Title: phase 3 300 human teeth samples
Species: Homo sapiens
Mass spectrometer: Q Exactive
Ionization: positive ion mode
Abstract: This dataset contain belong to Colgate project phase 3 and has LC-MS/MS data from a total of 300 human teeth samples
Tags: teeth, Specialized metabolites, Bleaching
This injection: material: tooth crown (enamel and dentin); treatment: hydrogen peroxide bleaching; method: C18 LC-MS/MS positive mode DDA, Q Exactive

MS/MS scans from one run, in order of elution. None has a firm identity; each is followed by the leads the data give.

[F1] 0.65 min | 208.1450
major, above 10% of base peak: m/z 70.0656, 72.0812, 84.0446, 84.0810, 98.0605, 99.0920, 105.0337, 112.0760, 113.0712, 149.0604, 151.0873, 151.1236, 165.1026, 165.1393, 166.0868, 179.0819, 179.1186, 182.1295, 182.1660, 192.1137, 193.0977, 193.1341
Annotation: Ion formula probably C11H18N3O+. Estimated probability 0.66.
Peak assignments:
- 70.0656 C4H8N+
- 72.0812 C4H10N+
- 84.0446 C4H6NO+
- 84.0810 C5H10N+
- 98.0605 C5H8NO+
- 99.0920 C5H11N2+
- 105.0337 C7H5O+
- 112.0760 C6H10NO+
- 113.0712 C5H9N2O+
- 151.0873 C8H11N2O+
- 151.1236 C9H15N2+
- 165.1026 C9H13N2O+
- 165.1393 C10H17N2+
- 179.1186 C10H15N2O+
- 182.1295 C9H16N3O+
- 192.1137 C10H14N3O+

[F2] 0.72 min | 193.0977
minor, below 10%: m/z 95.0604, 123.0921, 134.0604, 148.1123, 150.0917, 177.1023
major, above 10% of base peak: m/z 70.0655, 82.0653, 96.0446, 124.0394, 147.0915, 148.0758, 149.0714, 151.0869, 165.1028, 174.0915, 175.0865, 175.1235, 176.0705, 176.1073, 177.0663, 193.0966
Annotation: C10H13N2O2+; most likely C10H12N2O2 as [M+H]+. No structure assigned. Estimated probability 0.79.
Peak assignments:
- 70.0655 C4H8N+
- 82.0653 C5H8N+
- 95.0604 C5H7N2+
- 96.0446 C5H6NO+
- 123.0921 C7H11N2+
- 124.0394 C6H6NO2+
- 134.0604 C8H8NO+
- 147.0915 C9H11N2+
- 148.0758 C9H10NO+
- 149.0714 C8H9N2O+
- 150.0917 C9H12NO+
- 151.0869 C8H11N2O+
- 165.1028 C9H13N2O+
- 175.0865 C10H11N2O+
- 176.0705 C10H10NO2+
- 177.0663 C9H9N2O2+
- 193.0966 C10H13N2O2+ precursor

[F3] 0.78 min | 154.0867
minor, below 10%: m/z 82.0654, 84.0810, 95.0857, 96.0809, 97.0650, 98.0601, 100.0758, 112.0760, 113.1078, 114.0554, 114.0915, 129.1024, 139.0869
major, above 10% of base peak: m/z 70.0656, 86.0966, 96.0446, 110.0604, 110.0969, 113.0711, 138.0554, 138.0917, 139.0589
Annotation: Ion formula probably C8H12NO2+. Estimated probability 0.89.
Peak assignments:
- 70.0656 C4H8N+
- 82.0654 C5H8N+
- 84.0810 C5H10N+
- 95.0857 C7H11+
- 96.0446 C5H6NO+
- 96.0809 C6H10N+
- 97.0650 C6H9O+
- 98.0601 C5H8NO+
- 100.0758 C5H10NO+
- 110.0604 C6H8NO+
- 110.0969 C7H12N+
- 112.0760 C6H10NO+
- 114.0554 C5H8NO2+
- 138.0554 C7H8NO2+
